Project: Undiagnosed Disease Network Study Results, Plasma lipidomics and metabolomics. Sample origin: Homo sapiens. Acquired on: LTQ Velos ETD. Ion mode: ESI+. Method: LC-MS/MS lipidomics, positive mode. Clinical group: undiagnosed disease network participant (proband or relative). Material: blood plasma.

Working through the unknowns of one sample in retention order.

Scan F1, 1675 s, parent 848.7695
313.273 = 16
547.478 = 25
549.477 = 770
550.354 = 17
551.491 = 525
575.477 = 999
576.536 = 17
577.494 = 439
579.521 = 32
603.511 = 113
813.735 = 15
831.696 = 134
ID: Ion formula C53H102NO6+; adduct and structure open. This scan alone may not settle the call. Some main peaks are unassigned, so the spectrum may be mixed.

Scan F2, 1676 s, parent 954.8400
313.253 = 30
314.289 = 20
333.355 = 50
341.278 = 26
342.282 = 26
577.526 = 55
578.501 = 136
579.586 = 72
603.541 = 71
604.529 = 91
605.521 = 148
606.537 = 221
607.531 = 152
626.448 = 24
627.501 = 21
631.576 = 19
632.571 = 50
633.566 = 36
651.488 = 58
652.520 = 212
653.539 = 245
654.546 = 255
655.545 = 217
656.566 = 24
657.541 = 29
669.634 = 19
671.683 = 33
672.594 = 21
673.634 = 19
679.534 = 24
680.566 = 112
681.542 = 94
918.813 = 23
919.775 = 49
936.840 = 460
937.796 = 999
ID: Ion formula C61H110NO6+; adduct and structure open. What was isolated is the M+2 isotope of that ion.

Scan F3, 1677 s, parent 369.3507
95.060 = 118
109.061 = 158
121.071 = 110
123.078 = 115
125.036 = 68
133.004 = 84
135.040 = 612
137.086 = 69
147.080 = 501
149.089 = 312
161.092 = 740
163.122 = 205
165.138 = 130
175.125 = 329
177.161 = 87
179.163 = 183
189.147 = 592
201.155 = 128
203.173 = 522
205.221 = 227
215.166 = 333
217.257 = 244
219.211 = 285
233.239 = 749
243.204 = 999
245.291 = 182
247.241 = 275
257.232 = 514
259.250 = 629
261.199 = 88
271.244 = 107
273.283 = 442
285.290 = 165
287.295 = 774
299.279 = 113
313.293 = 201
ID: Ion formula C27H45+; adduct and structure open. This scan alone may not settle the call. Some main peaks are unassigned, so the spectrum may be mixed.

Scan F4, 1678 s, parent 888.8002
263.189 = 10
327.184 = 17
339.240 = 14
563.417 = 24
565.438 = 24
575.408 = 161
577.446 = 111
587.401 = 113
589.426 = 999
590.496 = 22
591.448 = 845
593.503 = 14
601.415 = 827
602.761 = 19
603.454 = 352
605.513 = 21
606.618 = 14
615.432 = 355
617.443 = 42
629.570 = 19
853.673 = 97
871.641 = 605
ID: Ion formula C56H106NO6+; adduct and structure open. This scan alone may not settle the call. Some main peaks are unassigned, so the spectrum may be mixed.

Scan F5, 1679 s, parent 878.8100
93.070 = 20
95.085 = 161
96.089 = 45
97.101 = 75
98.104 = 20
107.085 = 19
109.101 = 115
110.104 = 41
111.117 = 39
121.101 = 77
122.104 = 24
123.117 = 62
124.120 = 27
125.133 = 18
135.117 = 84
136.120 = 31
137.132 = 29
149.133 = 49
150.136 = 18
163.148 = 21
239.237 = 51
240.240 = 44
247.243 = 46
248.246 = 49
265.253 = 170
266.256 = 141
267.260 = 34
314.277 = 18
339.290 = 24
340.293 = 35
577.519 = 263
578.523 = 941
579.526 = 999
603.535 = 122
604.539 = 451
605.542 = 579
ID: Tentative composition C55H106NO6+. What was isolated is the M+2 isotope of that ion.

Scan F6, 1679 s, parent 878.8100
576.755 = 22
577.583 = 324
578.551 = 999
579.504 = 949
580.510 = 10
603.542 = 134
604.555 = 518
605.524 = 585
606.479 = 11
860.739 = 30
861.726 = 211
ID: Tentative composition C55H106NO6+. What was isolated is the M+2 isotope of that ion.

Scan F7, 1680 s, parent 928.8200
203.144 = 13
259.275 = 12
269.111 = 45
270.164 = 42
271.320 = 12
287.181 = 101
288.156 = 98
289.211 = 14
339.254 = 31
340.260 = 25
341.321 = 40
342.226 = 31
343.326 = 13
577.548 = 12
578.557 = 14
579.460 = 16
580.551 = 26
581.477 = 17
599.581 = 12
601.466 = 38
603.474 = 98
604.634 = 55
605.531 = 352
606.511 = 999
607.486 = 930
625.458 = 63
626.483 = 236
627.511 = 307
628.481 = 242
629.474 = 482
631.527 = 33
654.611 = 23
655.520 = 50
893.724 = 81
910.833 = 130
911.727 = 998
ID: Ion formula C59H108NO6+; adduct and structure open. What was isolated is the M+2 isotope of that ion.

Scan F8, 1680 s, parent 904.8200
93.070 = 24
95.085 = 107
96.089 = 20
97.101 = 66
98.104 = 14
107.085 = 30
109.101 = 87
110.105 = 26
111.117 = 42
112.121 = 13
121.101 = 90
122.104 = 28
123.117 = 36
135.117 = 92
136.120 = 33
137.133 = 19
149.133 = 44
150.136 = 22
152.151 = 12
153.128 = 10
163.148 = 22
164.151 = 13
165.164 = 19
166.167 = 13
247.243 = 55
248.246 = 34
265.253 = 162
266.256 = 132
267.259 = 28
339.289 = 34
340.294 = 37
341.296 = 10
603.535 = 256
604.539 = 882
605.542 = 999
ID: Tentative composition C57H108NO6+. What was isolated is the M+2 isotope of that ion.

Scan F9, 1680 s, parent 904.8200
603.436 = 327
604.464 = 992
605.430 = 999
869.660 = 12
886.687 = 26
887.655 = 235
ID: Tentative composition C57H108NO6+. What was isolated is the M+2 isotope of that ion.

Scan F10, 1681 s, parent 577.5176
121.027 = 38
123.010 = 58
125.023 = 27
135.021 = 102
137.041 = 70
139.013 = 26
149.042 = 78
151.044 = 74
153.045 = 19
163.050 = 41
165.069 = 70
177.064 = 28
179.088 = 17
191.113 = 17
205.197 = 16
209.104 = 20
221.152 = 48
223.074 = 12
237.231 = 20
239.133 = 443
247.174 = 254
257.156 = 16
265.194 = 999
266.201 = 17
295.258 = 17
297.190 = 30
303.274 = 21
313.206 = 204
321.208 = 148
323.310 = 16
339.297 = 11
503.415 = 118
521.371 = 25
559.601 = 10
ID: Ion formula C37H69O4+; adduct and structure open. This scan alone may not settle the call.

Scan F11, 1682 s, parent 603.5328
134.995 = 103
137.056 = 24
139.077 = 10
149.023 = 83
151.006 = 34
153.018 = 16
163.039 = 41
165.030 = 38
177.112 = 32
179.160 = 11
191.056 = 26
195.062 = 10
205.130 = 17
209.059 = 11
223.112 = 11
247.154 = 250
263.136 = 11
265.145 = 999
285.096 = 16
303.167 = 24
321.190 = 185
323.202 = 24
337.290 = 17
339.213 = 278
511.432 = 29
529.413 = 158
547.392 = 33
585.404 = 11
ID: Ion C39H71O4+, likely [M+H-H2O]+ of C39H72O5; structure open. Class: Glycerolipids. This scan alone may not settle the call. Estimated probability 0.90.
Peak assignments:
149.023 C8H5O3+
163.039 C9H7O3+
265.145 C15H21O4+

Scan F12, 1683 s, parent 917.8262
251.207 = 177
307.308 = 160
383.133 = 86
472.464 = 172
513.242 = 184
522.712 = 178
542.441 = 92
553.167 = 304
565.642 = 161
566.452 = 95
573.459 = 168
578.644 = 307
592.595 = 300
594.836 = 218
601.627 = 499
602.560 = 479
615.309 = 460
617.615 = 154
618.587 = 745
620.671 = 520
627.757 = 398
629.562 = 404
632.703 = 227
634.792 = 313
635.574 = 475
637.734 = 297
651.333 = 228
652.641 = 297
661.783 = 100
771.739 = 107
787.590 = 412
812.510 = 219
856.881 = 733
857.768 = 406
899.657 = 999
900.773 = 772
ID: Tentative composition C57H109N2O6+. This scan alone may not settle the call.

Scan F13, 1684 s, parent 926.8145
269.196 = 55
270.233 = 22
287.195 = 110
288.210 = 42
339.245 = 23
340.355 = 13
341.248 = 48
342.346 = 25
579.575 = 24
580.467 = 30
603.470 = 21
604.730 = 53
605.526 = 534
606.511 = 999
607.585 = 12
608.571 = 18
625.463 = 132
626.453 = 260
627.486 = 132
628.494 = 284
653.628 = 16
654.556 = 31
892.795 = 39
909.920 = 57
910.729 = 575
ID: Tentative composition C59H108NO6+. Some main peaks are unassigned, so the spectrum may be mixed.

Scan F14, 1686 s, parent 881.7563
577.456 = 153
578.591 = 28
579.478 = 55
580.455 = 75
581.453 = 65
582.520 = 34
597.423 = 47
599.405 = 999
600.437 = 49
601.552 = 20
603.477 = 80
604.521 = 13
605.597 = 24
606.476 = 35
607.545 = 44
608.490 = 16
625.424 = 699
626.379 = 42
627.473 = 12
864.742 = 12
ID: Ion formula C55H102NaO6+; adduct and structure open. This scan alone may not settle the call. Some main peaks are unassigned, so the spectrum may be mixed.

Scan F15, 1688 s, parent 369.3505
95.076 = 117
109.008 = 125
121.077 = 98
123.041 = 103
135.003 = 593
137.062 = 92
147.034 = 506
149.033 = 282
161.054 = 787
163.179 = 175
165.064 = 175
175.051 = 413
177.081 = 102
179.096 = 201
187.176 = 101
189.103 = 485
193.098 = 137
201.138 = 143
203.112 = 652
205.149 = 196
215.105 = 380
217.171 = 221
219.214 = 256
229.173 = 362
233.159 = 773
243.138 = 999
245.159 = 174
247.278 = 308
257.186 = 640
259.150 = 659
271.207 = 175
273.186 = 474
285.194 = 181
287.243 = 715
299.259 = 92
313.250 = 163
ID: Ion formula C27H45+; adduct and structure open. This scan alone may not settle the call. Some main peaks are unassigned, so the spectrum may be mixed.
